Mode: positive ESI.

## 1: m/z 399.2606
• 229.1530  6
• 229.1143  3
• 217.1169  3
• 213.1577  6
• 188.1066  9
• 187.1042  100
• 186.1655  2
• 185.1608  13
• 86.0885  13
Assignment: Tentative composition C19H35N4O5+. A better scan would help confirm this. tR 1.5 min.

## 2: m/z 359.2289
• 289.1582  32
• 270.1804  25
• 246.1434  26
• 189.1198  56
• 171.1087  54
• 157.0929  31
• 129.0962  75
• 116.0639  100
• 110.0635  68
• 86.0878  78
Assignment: Tentative composition C16H31N4O5+. A better scan would help confirm this. Some main peaks are unassigned, so the spectrum may be mixed. tR 1.5 min.

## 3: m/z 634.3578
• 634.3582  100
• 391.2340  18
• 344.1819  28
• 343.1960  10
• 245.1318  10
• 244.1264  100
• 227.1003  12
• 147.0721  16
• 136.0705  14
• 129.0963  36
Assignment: Tentative composition C30H48N7O8+. Estimated probability 0.61. tR 1.5 min.
Chance of each structure for C30H47N7O8 [M+H]+: 20% CC(C)C(NC(=O)C(CCCCN)NC(=O)C(N)Cc1ccc(O)cc1)C(=O)N1CCCC1C(=O)NC(CCC(N)=O)C(=O)O (in silico); 80% something else
Peaks: 634.3582 precursor; 343.1960 C15H27N4O5+; 244.1264 C8H16N6O3+•; 136.0705 C3H10N3O3+

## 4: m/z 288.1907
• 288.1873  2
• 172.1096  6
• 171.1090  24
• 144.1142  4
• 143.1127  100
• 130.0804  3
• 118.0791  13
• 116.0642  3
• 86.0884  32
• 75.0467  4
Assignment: C13H26N3O4+; most likely C13H25N3O4 as [M+H]+. No structure assigned. Some main peaks are unassigned, so the spectrum may be mixed. tR 1.6 min.

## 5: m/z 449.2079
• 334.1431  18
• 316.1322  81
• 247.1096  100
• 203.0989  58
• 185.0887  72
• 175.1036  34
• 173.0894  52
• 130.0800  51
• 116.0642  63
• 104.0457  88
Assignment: Tentatively CSCCC(NC(=O)C(NC(=O)C(N)C(C)O)C(C)O)C(=O)N1CCCC1C(=O)O or a related isomer (C18H32N4O7S, [M+H]+). Class: Carboxylic acids and derivatives. Estimated probability 0.56. tR 1.6 min.
Chance of each structure for C18H32N4O7S [M+H]+: 56% CSCCC(NC(=O)C(NC(=O)C(N)C(C)O)C(C)O)C(=O)N1CCCC1C(=O)O; 44% something else
Peaks: 334.1431 C13H24N3O5S+; 316.1322 C13H22N3O4S+; 247.1096 C10H19N2O3S+

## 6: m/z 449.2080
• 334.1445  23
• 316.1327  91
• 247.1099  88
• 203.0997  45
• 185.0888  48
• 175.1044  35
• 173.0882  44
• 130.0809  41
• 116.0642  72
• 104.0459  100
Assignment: Tentatively CSCCC(NC(=O)C(NC(=O)C(N)C(C)O)C(C)O)C(=O)N1CCCC1C(=O)O or a related isomer (C18H32N4O7S, [M+H]+). Class: Carboxylic acids and derivatives. Estimated probability 0.56. tR 1.6 min.
Chance of each structure for C18H32N4O7S [M+H]+: 56% CSCCC(NC(=O)C(NC(=O)C(N)C(C)O)C(C)O)C(=O)N1CCCC1C(=O)O; 44% something else
Peaks: 316.1327 C13H22N3O4S+; 247.1099 C10H19N2O3S+

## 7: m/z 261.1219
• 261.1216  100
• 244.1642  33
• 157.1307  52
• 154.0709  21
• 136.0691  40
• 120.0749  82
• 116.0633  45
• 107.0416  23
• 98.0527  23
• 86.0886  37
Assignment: Tentative composition C14H17N2O3+. A better scan would help confirm this. Some main peaks are unassigned, so the spectrum may be mixed. tR 1.6 min.

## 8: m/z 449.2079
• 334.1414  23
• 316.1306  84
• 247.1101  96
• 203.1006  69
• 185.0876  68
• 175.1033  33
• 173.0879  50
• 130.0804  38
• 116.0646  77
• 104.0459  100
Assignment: Tentatively CSCCC(NC(=O)C(NC(=O)C(N)C(C)O)C(C)O)C(=O)N1CCCC1C(=O)O or a related isomer (C18H32N4O7S, [M+H]+). Class: Carboxylic acids and derivatives. Estimated probability 0.57. tR 1.6 min.
Chance of each structure for C18H32N4O7S [M+H]+: 57% CSCCC(NC(=O)C(NC(=O)C(N)C(C)O)C(C)O)C(=O)N1CCCC1C(=O)O; 43% something else
Peaks: 334.1414 C13H24N3O5S+; 247.1101 C10H19N2O3S+; 203.1006 C8H15N2O4+

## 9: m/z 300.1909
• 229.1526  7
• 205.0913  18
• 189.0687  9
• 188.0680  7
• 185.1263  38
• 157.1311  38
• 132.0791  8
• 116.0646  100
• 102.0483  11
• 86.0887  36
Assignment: Tentative composition C14H26N3O4+. A better scan would help confirm this. Some main peaks are unassigned, so the spectrum may be mixed. tR 1.6 min.

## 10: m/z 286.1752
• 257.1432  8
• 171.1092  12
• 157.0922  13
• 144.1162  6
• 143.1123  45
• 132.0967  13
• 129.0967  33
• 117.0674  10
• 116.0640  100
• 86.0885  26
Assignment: Tentative composition C13H24N3O4+. Some main peaks are unassigned, so the spectrum may be mixed. tR 1.6 min.

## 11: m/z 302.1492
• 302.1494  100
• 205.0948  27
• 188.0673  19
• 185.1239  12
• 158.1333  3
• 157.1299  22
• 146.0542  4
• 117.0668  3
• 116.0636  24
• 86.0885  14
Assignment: Tentative composition C16H20N3O3+. A better scan would help confirm this. Some main peaks are unassigned, so the spectrum may be mixed. tR 1.7 min.

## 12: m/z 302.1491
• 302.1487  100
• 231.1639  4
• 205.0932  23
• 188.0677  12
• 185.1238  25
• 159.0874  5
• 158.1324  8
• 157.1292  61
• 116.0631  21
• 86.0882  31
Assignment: Tentative composition C16H20N3O3+. A better scan would help confirm this. Some main peaks are unassigned, so the spectrum may be mixed. tR 1.7 min.

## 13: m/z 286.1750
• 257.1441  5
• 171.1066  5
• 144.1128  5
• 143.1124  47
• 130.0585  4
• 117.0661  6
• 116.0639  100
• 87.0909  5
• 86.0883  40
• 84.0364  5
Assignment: C13H24N3O4+; most likely C13H23N3O4 as [M+H]+. No structure assigned. Some main peaks are unassigned, so the spectrum may be mixed. tR 1.7 min.

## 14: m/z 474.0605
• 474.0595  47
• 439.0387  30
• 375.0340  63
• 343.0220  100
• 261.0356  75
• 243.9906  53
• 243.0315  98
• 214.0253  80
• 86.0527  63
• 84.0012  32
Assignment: No confident match or formula. tR 1.8 min.

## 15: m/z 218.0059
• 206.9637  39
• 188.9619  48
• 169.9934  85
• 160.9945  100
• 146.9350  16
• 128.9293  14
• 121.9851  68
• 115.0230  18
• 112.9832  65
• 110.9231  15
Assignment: Reads as inorganic or metal-containing ion. Estimated probability 0.80. tR 1.8 min.

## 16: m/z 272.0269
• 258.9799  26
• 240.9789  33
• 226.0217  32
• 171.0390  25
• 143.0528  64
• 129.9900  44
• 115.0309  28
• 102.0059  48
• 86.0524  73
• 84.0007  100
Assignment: Precursor loses CH2O2 to 226.0217. tR 1.8 min.

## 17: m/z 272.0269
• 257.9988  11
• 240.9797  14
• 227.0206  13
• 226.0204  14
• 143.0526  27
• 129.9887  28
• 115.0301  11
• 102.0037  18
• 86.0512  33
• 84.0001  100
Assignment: Precursor loses CH2O2 to 226.0204. tR 1.9 min.

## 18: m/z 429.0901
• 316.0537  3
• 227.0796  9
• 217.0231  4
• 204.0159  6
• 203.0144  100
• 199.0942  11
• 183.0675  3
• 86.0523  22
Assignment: Tentative composition C20H17N2O9+. May be an in-source fragment. Estimated probability 0.83. tR 1.9 min.
Peaks: 227.0796 C13H11N2O2+; 203.0144 C2H7N2O9+

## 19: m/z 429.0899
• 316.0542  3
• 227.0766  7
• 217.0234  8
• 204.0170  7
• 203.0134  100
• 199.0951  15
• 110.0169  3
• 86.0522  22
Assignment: Tentative composition C20H17N2O9+. May be an in-source fragment. Estimated probability 0.87. tR 1.9 min.

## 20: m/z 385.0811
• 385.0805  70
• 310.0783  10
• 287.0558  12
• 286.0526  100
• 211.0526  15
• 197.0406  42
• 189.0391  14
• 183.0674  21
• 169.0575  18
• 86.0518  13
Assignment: Ranked ion formulas (unconfirmed): C17H16F3N2O3S+, score 0.26; C14H17N4O7S+, score 0.21. tR 1.9 min.

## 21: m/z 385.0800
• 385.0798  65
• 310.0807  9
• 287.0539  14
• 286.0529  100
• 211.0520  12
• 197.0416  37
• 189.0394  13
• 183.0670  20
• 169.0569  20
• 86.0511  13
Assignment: Ranked ion formulas (unconfirmed): C17H16F3N2O3S+, score 0.20. tR 2.0 min.

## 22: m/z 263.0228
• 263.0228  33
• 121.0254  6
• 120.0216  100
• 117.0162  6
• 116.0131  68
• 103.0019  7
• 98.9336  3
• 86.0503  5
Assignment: Ranked ion formulas (unconfirmed): C10H7N4O3S+, score 0.49. By mass alone: 103.0019 C3H3O4+. tR 2.1 min.

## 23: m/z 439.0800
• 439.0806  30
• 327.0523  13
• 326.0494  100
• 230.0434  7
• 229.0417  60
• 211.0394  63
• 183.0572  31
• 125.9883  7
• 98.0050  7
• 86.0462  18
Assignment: Ranked ion formulas (unconfirmed): C18H19N2O9S+, score 0.24. tR 2.6 min.

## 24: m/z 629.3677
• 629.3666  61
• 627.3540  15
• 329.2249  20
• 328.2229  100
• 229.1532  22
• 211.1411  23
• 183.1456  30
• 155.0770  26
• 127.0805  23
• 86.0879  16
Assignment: Tentatively CCC(C)C(NC(=O)C1CCCN1C(=O)C(Cc1ccccc1)NC(=O)C1CCCN1C(=O)CN)C(=O)NC(C(=O)O)C(C)C or a related isomer (C32H48N6O7, [M+H]+). Class: Polypeptides. Estimated probability 0.51. tR 2.8 min.
Chance of each structure for C32H48N6O7 [M+H]+: 28% CCC(C)C(NC(=O)C1CCCN1C(=O)C(Cc1ccccc1)NC(=O)C1CCCN1C(=O)CN)C(=O)NC(C(=O)O)C(C)C; 5% CC(C)CC(NC(=O)C1CCCN1C(=O)C(Cc1ccccc1)NC(=O)C1CCCN1C(=O)CN)C(=O)NC(C(=O)O)C(C)C (in silico); 67% something else
Peaks: 629.3666 precursor; 328.2229 C16H30N3O4+; 229.1532 C11H21N2O3+; 211.1411 C6H19N4O4+

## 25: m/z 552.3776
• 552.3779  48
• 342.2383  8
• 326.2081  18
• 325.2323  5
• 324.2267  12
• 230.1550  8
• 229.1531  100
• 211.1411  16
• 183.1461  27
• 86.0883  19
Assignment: C28H50N5O6+; most likely C28H49N5O6 as [M+H]+. No structure assigned. Class: Carboxylic acids and derivatives. Estimated probability 0.87. tR 2.8 min.
Chance of each structure for C28H49N5O6 [M+H]+: 15% CCC(C)C(N)C(=O)N1CCCC1C(=O)NC(C(=O)N1CCCC1C(=O)NC(C(=O)O)C(C)CC)C(C)CC (in silico); 5% CC(C)CC(N)C(=O)N1CCCC1C(=O)NC(CC(C)C)C(=O)N1CCCC1C(=O)NC(CC(C)C)C(=O)O; 80% something else
Peaks: 552.3779 precursor; 342.2383 C17H32N3O4+; 324.2267 C17H30N3O3+; 229.1531 C11H21N2O3+; 211.1411 C6H19N4O4+

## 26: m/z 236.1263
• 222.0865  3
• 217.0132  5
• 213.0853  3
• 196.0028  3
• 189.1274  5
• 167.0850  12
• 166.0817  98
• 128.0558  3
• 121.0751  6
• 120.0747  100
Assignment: Tentative composition C13H18NO3+. A better scan would help confirm this. Some main peaks are unassigned, so the spectrum may be mixed. tR 2.9 min.

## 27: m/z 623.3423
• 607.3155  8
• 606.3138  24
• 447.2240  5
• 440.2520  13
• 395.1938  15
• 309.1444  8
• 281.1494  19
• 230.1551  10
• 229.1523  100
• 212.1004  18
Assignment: C29H47N6O9+; most likely C29H46N6O9 as [M+H]+. No structure assigned. Estimated probability 0.79. tR 2.9 min.
Peaks: 606.3138 C29H44N5O9+ (loss of NH3); 395.1938 C18H27N4O6+

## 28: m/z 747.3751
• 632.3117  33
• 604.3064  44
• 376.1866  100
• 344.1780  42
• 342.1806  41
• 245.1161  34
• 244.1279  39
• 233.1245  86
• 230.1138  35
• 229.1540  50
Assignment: C39H51N6O9+; most likely C39H50N6O9 as [M+H]+. No structure assigned. Class: Polypeptides. A better scan would help confirm this. Estimated probability 0.88. tR 2.9 min.
Peaks: 376.1866 C19H26N3O5+; 342.1806 C19H24N3O3+; 245.1161 C15H17O3+; 244.1279 C10H18N3O4+; 233.1245 C8H17N4O4+; 230.1138 C9H16N3O4+; 229.1540 C11H21N2O3+

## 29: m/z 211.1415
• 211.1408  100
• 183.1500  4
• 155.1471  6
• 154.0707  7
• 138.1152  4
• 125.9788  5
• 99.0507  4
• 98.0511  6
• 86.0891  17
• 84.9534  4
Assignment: Not annotated. tR 3.0 min.

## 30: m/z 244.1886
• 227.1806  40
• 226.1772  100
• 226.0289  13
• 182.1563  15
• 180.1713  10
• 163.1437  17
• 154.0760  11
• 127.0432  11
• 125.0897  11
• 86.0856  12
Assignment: The ion is C13H26NO3+. A better scan would help confirm this. Some main peaks are unassigned, so the spectrum may be mixed. tR 3.1 min.

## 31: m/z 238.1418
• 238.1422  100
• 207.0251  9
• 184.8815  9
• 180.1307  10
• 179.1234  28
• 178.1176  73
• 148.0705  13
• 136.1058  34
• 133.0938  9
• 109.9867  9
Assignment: Tentative composition C13H20NO3+. A better scan would help confirm this. Some main peaks are unassigned, so the spectrum may be mixed. tR 3.4 min.

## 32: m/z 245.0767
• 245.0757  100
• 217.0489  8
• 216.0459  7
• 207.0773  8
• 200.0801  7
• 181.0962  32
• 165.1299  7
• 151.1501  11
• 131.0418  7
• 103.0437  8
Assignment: Tentative composition C12H14NaO4+. A better scan would help confirm this. tR 3.5 min.

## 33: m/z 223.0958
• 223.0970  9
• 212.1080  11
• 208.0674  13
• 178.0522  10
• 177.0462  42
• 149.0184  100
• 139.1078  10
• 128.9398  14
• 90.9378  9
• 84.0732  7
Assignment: Tentative composition C12H15O4+. Some main peaks are unassigned, so the spectrum may be mixed. tR 3.6 min.

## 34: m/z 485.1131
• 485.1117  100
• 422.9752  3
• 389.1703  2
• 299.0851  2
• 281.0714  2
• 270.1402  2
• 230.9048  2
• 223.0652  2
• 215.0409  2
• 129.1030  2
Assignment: Tentative composition C23H21F3N2NaO3S+. This ion alone may not settle the call. Estimated probability 0.71. tR 5.9 min.
Peaks: 485.1117 precursor; 129.1030 C6H13N2O+

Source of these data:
Study organism: Homo sapiens
MS platform: maXis
Study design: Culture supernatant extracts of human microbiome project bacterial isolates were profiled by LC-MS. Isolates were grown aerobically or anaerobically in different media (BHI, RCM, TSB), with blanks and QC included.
Medium: tryptic soy broth
Strain: Enterococcus faecium TX1330
Material: culture supernatant
Method: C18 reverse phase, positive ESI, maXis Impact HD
Setting: aerobic
Extract: SPE, 100% methanol elution
Title: HMP cultures full set
Keywords: bacteria, cultures, gut
Accession: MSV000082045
